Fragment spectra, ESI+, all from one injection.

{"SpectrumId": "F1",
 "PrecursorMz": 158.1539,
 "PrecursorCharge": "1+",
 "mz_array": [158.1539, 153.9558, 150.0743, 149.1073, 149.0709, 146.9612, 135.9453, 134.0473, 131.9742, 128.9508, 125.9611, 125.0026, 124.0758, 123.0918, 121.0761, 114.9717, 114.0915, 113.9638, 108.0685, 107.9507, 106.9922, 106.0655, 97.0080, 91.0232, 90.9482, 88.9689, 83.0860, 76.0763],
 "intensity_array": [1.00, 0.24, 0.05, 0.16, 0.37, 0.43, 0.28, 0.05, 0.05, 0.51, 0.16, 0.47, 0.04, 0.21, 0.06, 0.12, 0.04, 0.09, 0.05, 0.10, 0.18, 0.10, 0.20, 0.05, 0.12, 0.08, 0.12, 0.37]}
Likely formula C9H19NO ([M+H]+, ion C9H20NO+). Much of the strong signal is not assigned to this ion. Observed at 137 s.

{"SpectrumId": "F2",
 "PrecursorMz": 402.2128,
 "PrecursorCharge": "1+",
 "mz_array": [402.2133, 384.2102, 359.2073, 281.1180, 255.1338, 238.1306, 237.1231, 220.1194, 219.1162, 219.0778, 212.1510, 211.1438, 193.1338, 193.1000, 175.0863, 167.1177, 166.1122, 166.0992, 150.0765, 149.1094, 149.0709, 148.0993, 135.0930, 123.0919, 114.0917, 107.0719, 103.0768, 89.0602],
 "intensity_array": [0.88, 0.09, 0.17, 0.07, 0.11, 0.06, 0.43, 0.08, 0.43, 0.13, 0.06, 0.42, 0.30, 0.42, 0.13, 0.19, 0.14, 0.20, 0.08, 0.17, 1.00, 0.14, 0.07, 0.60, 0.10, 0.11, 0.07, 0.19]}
Losses from the precursor: HNCO to 359.2073. By mass alone: 89.0602 C4H9O2+. Observed at 137 s.

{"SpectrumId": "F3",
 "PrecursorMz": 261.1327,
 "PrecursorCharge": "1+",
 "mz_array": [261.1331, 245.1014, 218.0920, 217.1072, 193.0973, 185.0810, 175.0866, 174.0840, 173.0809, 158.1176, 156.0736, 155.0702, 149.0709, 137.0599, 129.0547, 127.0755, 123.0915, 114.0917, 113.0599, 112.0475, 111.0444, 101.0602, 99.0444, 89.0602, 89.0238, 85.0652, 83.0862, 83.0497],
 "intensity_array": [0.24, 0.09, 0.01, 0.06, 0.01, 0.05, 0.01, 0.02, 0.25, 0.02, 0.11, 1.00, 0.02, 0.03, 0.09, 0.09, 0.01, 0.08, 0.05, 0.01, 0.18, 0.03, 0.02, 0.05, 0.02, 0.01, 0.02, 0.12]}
Probably not a sample metabolite as such: magnesium adduct ion, MgC12H19N3O2+. Observed at 140 s.

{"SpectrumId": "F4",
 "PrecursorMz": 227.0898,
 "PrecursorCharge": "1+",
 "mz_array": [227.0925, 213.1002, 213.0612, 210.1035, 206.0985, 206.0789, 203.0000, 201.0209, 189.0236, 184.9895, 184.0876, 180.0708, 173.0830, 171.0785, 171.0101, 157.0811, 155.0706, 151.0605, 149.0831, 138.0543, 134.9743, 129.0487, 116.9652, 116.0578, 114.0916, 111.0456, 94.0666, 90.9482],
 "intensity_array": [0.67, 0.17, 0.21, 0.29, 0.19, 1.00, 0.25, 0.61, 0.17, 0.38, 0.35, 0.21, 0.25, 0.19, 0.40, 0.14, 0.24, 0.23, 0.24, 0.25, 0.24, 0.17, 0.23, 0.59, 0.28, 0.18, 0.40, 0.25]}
The ion is C9H16NaO5+. This ion alone may not settle the call. Much of the strong signal is not assigned to this ion. Observed at 140 s.

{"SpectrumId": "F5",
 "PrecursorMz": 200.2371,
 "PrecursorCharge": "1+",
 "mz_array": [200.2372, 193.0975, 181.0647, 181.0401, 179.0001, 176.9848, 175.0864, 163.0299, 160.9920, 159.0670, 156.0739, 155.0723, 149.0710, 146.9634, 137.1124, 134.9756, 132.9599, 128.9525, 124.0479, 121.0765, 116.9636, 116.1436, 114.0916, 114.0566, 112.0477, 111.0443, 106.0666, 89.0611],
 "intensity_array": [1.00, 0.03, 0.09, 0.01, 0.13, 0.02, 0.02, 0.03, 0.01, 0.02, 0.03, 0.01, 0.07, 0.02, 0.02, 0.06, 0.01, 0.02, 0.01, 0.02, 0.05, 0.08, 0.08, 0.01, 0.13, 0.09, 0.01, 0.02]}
Best ion formula, uncertain: C13H30N+. Observed at 140 s.

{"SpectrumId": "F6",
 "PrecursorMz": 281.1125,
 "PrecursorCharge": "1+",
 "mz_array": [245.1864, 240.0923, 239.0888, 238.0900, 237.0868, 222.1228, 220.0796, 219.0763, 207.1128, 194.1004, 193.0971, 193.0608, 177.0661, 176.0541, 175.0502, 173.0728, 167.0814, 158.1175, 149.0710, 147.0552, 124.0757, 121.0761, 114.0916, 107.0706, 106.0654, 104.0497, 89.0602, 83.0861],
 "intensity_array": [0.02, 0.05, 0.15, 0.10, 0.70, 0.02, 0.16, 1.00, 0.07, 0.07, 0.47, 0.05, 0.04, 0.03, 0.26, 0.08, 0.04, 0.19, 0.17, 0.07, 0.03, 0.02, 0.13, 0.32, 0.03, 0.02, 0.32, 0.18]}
Losses from the precursor: C5H8O4 to 149.0710. By mass alone: 89.0602 C4H9O2+, 83.0861 C6H11+. Candidate ion formulas, none certain: C13H17N2O5+, score 0.13. Observed at 141 s.

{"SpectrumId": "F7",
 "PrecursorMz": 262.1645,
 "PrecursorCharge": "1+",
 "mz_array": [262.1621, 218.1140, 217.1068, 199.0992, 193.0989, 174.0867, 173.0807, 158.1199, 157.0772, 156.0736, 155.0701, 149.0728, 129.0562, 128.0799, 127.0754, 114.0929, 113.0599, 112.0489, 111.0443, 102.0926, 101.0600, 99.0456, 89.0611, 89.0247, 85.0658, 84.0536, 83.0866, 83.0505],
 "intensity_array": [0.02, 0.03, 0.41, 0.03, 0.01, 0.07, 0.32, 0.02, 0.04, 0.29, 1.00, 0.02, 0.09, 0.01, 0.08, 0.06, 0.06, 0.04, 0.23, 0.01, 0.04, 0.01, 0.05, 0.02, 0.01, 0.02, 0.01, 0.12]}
Best ion formula, uncertain: C12H24NO5+. A better scan would help confirm this. Observed at 142 s.

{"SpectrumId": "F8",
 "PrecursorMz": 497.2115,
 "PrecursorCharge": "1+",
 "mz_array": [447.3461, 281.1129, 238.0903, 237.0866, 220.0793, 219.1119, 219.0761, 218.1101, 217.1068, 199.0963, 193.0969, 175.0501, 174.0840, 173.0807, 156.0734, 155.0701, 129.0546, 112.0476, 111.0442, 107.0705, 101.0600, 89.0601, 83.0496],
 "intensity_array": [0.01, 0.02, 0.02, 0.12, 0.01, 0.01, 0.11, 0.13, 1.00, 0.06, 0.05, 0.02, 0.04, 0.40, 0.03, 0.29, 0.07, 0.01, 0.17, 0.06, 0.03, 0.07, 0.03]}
Probably not a sample metabolite as such: magnesium adduct ion, MgC17H37N4O9S+. Observed at 143 s.

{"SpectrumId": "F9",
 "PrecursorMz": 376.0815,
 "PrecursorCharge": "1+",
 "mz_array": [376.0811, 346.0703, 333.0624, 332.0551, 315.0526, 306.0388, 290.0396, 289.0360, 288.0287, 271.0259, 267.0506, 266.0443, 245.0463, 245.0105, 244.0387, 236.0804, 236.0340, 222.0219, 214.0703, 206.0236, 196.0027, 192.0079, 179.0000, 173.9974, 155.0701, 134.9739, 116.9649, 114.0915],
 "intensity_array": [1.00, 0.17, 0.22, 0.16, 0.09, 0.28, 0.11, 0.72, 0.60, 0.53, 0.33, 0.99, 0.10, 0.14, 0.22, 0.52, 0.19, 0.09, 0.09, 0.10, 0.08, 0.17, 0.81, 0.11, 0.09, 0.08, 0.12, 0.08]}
Losses from the precursor: CH2O to 346.0703, C5H8O4 to 244.0387. Candidate ion formulas, none certain: C13H18N3O8S+, score 0.41. Observed at 143 s.

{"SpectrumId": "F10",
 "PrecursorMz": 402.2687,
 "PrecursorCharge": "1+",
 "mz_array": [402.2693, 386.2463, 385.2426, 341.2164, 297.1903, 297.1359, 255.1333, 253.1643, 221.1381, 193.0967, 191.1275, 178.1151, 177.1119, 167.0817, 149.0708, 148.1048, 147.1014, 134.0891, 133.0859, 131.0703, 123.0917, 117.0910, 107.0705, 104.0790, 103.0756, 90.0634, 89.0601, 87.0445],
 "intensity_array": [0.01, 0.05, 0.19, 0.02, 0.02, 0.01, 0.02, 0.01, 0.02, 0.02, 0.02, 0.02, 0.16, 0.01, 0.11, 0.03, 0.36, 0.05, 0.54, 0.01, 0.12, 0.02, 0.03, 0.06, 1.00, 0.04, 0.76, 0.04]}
[M+NH4]+ of C17H36O9, probably COCCOCCOCCOCCOCCOCCOCCOCCO. Likely class: Organooxygen compounds. Observed at 143 s.
Ranked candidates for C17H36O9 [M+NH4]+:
- COCCOCCOCCOCCOCCOCCOCCOCCO 77%
- something else 23%
Fragment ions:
- 402.2693 precursor
- 385.2426 C17H37O9+ (loss of NH3)
- 177.1119 C8H17O4+
- 147.1014 C7H15O3+ (*CCOCCOCCOC)
- 133.0859 C6H13O3+
- 103.0756 C5H11O2+ (*CCOCCOC)
- 89.0601 C4H9O2+

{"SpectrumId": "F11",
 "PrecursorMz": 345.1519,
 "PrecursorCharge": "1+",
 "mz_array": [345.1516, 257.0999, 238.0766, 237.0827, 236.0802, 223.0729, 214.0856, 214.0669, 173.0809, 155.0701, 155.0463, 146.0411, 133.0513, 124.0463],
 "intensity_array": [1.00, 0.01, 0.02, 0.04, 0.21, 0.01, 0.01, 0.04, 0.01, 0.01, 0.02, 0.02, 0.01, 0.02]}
The ion is C14H26NaO8+. This ion alone may not settle the call. Observed at 143 s.

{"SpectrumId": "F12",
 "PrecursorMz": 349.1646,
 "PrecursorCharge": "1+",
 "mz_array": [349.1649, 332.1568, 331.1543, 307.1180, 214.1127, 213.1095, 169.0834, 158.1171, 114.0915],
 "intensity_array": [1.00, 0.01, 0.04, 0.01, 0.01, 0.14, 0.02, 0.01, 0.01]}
Losses from the precursor: H2O to 331.1543. Candidate ion formulas, none certain: C14H25N2O8+, score 0.12. Observed at 146 s.

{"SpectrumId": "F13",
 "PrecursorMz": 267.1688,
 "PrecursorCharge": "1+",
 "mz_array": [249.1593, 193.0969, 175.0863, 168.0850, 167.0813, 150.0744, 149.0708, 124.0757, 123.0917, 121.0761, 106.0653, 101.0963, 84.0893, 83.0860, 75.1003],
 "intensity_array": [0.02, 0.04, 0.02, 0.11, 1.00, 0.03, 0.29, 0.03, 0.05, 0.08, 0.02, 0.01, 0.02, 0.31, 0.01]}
Best ion formula, uncertain: C14H23N2O3+. Observed at 147 s.
Fragment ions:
- 193.0969 C10H13N2O2+ (loss of C4H10O)
- 167.0813 C8H11N2O2+ (loss of C6H12O)
- 149.0708 C8H9N2O+ (loss of C6H14O2)
- 123.0917 C7H11N2+ (loss of C7H12O3)
- 121.0761 C7H9N2+ (loss of C7H14O3)
- 83.0860 C6H11+ (loss of C8H12N2O3)

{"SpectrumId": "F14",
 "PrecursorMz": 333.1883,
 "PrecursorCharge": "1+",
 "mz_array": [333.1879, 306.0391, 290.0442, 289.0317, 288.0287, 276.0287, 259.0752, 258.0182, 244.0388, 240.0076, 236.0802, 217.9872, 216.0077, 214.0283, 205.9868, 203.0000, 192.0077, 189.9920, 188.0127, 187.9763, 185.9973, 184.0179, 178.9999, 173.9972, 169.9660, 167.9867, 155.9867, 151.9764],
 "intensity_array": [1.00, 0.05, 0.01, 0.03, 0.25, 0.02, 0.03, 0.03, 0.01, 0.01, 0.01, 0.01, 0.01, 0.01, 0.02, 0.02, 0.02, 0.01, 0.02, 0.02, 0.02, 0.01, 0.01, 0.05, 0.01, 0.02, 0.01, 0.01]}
The ion is C14H30NaO7+. This ion alone may not settle the call. Observed at 149 s.

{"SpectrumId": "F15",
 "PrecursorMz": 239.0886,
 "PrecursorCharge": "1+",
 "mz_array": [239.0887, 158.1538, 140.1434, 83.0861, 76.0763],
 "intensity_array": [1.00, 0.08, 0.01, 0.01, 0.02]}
The ion is C10H16NaO5+. This ion alone may not settle the call. Observed at 150 s.

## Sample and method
Species: Homo sapiens
Acquired on: Q Exactive
Preparation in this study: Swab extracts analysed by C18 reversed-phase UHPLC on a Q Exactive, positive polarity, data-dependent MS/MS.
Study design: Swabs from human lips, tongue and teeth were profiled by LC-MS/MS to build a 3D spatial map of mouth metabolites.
Material: mouth swab
Method: C18 RP-UHPLC, Q Exactive, positive mode
Dataset: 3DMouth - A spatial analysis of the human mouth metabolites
Keywords: Human, Swab, Mouth, Teeth
